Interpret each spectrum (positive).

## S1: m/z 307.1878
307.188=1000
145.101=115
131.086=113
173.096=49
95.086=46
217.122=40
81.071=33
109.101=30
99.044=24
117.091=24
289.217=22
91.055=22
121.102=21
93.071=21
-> Ion C16H28NaO4+, likely [M+Na]+ of C16H28O4; structure open. This ion alone may not settle the call. Estimated probability 0.80. Retention time: 606 s.

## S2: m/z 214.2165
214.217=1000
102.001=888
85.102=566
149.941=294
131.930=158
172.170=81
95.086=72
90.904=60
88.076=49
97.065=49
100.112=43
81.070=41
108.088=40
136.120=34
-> Tentative composition C13H28NO+. Retention time: 608 s.

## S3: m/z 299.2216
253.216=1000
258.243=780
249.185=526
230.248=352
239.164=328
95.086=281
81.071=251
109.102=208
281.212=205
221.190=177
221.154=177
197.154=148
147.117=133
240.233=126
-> Neutral losses: H2O to 281.212, CH2O2 to 253.216. Ion C17H31O4+, likely [M+H]+ of C17H30O4; structure open. Estimated probability 0.81. Retention time: 621 s.

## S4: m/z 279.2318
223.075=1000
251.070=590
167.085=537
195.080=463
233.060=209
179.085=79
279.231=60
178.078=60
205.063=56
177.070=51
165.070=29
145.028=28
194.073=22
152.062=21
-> The ion is C18H31O2+. A better scan would help confirm this. Much of the strong signal is not assigned to this ion. Retention time: 613 s.

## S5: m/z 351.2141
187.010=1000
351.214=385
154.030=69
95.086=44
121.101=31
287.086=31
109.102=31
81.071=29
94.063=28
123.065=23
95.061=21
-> The ion is C18H32NaO5+. This ion alone may not settle the call. Much of the strong signal is not assigned to this ion. Retention time: 604 s.

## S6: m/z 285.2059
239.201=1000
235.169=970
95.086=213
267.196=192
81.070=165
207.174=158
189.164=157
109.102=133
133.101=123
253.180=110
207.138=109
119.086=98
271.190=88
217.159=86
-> Neutral losses: H2O to 267.196, CH4O to 253.180, CH2O2 to 239.201. Fragments: 239.201 C15H27O2+, 235.169 C15H23O2+. Ion C16H29O4+, likely [M+H]+ of C16H28O4; structure open. Estimated probability 0.85. Retention time: 605 s.

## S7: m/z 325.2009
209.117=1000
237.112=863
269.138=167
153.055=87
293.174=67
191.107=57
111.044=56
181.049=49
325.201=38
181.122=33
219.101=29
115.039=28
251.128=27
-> Neutral losses: C4H8 to 269.138. Ion C18H29O5+, likely [M+H]+ of C18H28O5; structure open. Estimated probability 0.84. Retention time: 604 s.

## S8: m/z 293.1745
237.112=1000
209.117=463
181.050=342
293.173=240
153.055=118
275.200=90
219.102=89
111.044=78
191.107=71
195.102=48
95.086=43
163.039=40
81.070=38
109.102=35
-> Neutral losses: C4H8 to 237.112. Ion C17H25O4+, likely [M+H]+ of C17H24O4; structure open. Estimated probability 0.82. Retention time: 603 s.

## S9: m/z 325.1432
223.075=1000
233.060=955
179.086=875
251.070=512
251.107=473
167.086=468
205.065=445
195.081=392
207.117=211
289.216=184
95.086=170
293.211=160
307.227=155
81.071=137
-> Neutral losses: C6H10O4 to 179.086. Ion C20H21O4+, likely [M+H]+ of C20H20O4; structure open. Estimated probability 0.87. Retention time: 617 s.

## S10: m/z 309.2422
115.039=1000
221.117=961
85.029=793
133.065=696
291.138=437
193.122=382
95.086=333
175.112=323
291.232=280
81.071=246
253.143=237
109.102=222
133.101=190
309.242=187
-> Neutral losses: H2O to 291.232. Fragments: 133.065 C9H9O+, 115.039 C5H7O3+, 85.029 C4H5O2+. Tentative composition C19H33O3+. Estimated probability 0.79. Retention time: 616 s.

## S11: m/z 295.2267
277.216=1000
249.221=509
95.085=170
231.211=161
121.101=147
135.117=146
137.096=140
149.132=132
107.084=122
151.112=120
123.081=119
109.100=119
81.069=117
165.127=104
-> Neutral losses: H2O to 277.216, CH2O2 to 249.221, CH2O2 + H2O to 231.211. Ion C18H31O3+, likely [M+H]+ of C18H30O3; structure open. Estimated probability 0.88. Retention time: 606 s.
Chance of each structure for C18H30O3 [M+H]+: 13-(3-oxocyclopenten-1-yl)tridecanoic acid, O=C(O)CCCCCCCCCCCCC1=CC(=O)CC1 8%; CCCCCC1=C(CCCCCCCC(=O)O)CCC1=O (in silico) 4%; 8-((1R,5S)-2-oxo-5-pentylcyclopent-3-en-1-yl)octanoic acid, CCCCCC1C=CC(=O)C1CCCCCCCC(=O)O 4%; other 84%

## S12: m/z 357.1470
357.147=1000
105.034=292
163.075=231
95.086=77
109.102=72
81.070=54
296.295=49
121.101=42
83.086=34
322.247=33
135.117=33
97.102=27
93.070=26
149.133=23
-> Low-mass fragments fit 121.101 C9H13+, 109.102 C8H13+, 95.086 C7H11+, 83.086 C6H11+, 81.070 C6H9+. Retention time: 619 s.

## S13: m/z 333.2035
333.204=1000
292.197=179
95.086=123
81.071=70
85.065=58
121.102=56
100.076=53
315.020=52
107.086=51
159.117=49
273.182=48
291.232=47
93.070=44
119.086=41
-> Neutral losses: C2H4O2 to 273.182. The ion is C18H30NaO4+. This ion alone may not settle the call. Estimated probability 0.92. Retention time: 605 s.

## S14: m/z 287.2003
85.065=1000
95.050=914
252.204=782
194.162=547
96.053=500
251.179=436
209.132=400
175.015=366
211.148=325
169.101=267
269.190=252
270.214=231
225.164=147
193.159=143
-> Neutral losses: H2O to 269.190, 2 H2O to 251.179. Ion C19H27O2+, likely [M+H]+ of C19H26O2; structure open. Estimated probability 0.82. Retention time: 613 s.
Chance of each structure for C19H26O2 [M+H]+: CC12CCC3C(=CC=C4CC(O)CCC43C)C1CCC2=O 21%; other 79%

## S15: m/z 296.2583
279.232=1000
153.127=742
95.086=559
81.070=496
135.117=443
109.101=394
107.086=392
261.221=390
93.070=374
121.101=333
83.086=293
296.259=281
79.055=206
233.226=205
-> Neutral losses: NH3 to 279.232, H2O + NH3 to 261.221. Fragments: 153.127 C10H17O+, 95.086 C7H11+. The ion is C18H34NO2+. Estimated probability 1.00. Retention time: 617 s.

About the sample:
Acquired on: Q Exactive
Study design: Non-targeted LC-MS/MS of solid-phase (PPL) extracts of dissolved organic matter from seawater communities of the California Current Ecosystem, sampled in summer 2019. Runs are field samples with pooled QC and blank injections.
Run type: blank
Project: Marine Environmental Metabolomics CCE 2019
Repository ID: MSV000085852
